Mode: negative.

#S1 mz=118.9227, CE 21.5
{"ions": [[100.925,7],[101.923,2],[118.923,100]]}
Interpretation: Reads as inorganic or metal-containing ion. A better scan would help confirm this. (p = 0.78). RT = 1075 s

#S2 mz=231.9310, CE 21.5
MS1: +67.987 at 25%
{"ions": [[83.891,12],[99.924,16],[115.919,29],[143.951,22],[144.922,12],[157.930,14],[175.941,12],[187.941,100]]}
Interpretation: Reads as inorganic or metal-containing ion. (p = 0.80). RT = 1072 s

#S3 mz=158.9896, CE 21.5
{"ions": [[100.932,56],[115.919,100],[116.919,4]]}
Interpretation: Reads as inorganic or metal-containing ion. (p = 0.80) The spectrum may be mixed. RT = 1077 s

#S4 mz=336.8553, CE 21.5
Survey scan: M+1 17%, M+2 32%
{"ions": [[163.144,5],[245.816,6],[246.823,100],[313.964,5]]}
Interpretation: Reads as inorganic or metal-containing ion. (p = 0.65). RT = 1073 s

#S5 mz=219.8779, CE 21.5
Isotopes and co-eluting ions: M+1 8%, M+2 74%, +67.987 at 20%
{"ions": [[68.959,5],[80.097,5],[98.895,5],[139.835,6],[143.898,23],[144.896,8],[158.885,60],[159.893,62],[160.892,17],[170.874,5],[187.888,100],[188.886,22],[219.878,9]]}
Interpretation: Reads as inorganic or metal-containing ion. (p = 0.80). RT = 1076 s

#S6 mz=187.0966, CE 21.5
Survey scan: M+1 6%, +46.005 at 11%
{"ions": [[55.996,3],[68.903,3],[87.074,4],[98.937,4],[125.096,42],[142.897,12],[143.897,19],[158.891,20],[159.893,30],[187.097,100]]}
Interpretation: Reads as inorganic or metal-containing ion. A better scan would help confirm this. (p = 0.78). RT = 1076 s

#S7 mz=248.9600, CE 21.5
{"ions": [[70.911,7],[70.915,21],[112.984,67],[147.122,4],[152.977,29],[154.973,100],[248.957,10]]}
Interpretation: Reads as inorganic or metal-containing ion. (p = 0.80). RT = 1071 s

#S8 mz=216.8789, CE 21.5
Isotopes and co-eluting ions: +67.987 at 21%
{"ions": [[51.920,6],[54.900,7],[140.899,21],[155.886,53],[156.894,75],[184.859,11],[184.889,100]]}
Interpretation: Reads as inorganic or metal-containing ion. (p = 0.80). RT = 1076 s

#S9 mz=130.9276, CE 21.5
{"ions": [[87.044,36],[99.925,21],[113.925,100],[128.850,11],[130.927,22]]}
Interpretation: Reads as inorganic or metal-containing ion. (p = 0.80) The spectrum may be mixed. RT = 1072 s

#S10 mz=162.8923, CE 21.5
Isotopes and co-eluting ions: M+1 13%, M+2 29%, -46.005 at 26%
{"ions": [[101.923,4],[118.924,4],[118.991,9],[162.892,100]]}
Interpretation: Reads as inorganic or metal-containing ion. A better scan would help confirm this. (p = 0.78). RT = 1073 s

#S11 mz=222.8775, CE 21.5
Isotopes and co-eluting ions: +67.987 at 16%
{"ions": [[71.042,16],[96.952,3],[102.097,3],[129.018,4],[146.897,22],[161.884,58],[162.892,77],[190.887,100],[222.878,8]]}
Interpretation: Reads as inorganic or metal-containing ion. (p = 0.80). RT = 1073 s

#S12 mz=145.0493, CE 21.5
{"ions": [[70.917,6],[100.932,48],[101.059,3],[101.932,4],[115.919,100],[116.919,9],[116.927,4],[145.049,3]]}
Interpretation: Reads as inorganic or metal-containing ion. (p = 0.80) The spectrum may be mixed. RT = 1074 s

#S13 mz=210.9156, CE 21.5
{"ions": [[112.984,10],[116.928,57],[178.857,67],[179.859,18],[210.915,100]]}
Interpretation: Reads as inorganic or metal-containing ion. (p = 0.80). RT = 1074 s

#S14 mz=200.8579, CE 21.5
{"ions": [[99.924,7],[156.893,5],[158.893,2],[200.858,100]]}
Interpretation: Reads as inorganic or metal-containing ion. (p = 0.80). RT = 1075 s

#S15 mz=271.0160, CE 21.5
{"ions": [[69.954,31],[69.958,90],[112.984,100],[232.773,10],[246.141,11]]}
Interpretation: Reads as inorganic or metal-containing ion. (p = 0.80). RT = 1077 s

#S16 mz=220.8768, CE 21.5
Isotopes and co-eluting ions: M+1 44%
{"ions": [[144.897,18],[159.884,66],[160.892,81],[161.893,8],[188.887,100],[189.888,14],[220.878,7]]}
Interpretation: Reads as inorganic or metal-containing ion. (p = 0.80). RT = 1075 s

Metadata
Source: Solanum lycopersicum
Acquired on: Thermo Q Exactive Plus Orbitrap
Sample metadata: material: roots; method: C30 reversed phase, negative mode; strain: Moneymaker; extract: isopropanol/chloroform/methanol lipid extraction; treatment: hypoxia (48 h waterlogging); chromatography: Reversed phase; Thermo Accucore C30 (150 x 2.1mm,2.6um)
Study: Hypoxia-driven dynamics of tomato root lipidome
